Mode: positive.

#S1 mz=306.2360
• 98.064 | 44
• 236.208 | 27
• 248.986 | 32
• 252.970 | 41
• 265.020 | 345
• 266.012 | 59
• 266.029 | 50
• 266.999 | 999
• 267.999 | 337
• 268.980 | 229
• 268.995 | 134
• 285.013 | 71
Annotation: Likely siloxane background ion. tR 495 s.

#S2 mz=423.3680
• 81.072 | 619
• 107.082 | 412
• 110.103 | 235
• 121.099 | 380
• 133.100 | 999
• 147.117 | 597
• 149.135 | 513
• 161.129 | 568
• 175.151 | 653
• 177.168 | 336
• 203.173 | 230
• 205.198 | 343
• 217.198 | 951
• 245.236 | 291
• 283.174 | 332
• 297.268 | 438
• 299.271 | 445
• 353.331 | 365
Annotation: No confident match or formula. tR 496 s.

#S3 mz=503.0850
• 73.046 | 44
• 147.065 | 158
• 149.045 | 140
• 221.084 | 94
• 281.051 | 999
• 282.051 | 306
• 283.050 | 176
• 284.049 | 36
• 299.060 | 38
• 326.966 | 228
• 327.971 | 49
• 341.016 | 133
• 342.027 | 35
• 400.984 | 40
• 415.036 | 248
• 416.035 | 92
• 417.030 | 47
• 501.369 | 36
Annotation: Likely siloxane background ion. tR 496 s.

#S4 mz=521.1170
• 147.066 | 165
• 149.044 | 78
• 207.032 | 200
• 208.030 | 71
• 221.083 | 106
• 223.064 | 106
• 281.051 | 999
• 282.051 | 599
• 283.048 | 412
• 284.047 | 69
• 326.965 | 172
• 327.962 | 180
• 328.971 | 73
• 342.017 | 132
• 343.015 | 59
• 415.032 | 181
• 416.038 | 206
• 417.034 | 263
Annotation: Likely siloxane background ion. tR 499 s.

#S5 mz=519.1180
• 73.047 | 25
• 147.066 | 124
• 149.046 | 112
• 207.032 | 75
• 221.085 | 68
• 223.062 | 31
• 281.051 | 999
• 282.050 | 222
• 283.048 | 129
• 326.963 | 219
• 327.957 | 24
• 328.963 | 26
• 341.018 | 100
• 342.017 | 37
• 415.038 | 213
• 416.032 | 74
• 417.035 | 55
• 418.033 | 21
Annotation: Likely siloxane background ion. tR 499 s.

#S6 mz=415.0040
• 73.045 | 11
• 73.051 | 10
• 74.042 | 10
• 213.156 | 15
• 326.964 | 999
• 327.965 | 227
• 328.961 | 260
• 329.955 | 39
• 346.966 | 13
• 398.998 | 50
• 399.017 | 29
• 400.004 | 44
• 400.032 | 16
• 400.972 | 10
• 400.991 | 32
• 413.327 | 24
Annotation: Likely inorganic or metal-containing ion. tR 500 s.

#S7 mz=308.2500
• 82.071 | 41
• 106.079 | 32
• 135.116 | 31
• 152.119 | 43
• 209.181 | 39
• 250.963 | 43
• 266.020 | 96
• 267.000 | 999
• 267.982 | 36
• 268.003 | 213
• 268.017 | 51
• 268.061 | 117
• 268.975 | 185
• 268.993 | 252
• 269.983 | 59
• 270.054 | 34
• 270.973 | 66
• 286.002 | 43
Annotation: Likely siloxane background ion. tR 500 s.

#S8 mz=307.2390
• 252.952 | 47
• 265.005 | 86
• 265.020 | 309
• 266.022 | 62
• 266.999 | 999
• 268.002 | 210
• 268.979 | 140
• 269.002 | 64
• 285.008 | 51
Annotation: The ion is C18H31N2O2+. tR 501 s.

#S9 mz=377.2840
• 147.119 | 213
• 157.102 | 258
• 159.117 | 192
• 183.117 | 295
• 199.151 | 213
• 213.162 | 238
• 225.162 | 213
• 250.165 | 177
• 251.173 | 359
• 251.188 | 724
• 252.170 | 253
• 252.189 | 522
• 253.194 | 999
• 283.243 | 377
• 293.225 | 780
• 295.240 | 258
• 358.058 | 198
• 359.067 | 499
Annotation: No confident match or formula. tR 502 s.

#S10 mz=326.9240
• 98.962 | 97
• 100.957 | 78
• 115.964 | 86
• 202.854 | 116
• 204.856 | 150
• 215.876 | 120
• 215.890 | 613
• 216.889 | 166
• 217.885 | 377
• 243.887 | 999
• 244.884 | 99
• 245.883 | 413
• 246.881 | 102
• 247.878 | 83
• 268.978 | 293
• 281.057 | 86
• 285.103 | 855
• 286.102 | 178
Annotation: Likely inorganic or metal-containing ion. tR 503 s.

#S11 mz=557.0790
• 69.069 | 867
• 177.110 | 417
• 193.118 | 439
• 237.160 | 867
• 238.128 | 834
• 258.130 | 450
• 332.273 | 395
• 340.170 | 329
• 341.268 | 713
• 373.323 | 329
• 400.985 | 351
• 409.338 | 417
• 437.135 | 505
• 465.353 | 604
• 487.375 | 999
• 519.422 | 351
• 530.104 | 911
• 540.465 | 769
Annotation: No annotation. tR 503 s.

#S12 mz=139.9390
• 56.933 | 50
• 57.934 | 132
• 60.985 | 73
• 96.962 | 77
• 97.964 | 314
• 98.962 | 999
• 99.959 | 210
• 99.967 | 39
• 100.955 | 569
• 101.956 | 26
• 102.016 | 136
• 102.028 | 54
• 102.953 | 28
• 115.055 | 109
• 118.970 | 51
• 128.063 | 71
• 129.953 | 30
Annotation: Likely inorganic or metal-containing ion. tR 508 s.

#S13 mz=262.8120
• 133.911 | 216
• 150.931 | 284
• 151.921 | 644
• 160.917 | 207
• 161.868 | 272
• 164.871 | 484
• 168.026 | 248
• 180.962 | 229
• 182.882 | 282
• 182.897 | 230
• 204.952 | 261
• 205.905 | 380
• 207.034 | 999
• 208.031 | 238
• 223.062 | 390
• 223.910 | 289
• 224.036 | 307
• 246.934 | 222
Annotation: Likely inorganic or metal-containing ion. tR 508 s.

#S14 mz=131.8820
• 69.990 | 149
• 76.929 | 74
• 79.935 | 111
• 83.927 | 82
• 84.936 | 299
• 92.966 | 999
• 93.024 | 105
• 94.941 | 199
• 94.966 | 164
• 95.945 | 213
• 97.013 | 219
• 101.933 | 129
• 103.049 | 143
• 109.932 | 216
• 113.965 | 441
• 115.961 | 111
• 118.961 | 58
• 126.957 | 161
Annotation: Likely inorganic or metal-containing ion. tR 509 s.

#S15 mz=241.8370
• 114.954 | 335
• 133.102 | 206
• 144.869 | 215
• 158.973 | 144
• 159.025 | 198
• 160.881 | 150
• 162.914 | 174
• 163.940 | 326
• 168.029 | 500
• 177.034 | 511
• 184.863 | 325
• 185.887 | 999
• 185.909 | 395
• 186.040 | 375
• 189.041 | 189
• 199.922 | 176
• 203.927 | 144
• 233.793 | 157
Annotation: Likely inorganic or metal-containing ion. tR 509 s.

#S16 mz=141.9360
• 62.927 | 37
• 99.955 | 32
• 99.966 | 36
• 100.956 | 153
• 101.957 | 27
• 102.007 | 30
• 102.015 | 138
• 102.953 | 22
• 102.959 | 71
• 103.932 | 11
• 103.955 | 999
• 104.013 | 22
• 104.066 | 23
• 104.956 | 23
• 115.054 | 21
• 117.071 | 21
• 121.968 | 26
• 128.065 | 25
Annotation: Likely inorganic or metal-containing ion. tR 511 s.

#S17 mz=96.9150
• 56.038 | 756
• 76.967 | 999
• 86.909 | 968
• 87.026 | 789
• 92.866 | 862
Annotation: Likely inorganic or metal-containing ion. tR 512 s.

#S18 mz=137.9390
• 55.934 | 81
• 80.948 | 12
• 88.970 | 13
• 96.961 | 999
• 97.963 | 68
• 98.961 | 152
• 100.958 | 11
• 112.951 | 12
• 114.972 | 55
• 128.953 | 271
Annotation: Likely inorganic or metal-containing ion. tR 512 s.

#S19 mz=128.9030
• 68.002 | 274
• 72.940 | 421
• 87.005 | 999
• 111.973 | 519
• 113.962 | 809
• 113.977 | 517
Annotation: Likely inorganic or metal-containing ion. tR 512 s.

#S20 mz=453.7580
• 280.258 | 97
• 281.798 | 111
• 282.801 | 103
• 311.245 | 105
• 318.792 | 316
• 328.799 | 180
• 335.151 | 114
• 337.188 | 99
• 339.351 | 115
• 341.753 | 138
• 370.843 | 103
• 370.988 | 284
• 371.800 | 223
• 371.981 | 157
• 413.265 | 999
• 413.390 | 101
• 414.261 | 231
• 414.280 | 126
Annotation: Likely inorganic or metal-containing ion. tR 513 s.

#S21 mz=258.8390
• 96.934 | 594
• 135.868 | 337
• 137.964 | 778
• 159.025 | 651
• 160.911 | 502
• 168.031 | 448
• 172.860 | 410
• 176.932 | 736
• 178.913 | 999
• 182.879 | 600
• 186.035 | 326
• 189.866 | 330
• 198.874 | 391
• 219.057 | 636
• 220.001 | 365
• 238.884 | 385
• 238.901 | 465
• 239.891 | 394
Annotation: Likely inorganic or metal-containing ion. tR 513 s.

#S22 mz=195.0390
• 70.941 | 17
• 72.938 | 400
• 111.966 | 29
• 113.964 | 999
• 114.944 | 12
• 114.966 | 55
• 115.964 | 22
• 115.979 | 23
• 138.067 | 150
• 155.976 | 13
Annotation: Likely inorganic or metal-containing ion. tR 513 s.

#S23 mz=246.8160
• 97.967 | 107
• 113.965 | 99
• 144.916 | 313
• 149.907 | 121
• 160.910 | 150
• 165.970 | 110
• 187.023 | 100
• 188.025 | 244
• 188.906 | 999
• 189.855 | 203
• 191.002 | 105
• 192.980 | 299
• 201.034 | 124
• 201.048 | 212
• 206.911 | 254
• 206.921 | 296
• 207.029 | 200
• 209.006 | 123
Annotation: Likely inorganic or metal-containing ion. tR 514 s.

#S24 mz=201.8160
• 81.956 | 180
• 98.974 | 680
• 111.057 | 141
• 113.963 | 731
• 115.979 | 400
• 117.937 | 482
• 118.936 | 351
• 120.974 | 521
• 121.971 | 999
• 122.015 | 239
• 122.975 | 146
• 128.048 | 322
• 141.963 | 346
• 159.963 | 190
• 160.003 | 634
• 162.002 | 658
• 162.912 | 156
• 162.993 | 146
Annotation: Likely inorganic or metal-containing ion. tR 515 s.

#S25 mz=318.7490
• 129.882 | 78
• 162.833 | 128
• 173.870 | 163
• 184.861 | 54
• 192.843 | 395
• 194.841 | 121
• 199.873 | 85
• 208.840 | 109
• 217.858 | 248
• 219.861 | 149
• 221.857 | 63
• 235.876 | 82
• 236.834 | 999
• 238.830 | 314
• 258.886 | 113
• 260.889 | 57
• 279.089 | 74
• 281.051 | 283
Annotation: Likely inorganic or metal-containing ion. tR 516 s.

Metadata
Mass spectrometer: Xevo TQ MS
Run type: blank
Dataset: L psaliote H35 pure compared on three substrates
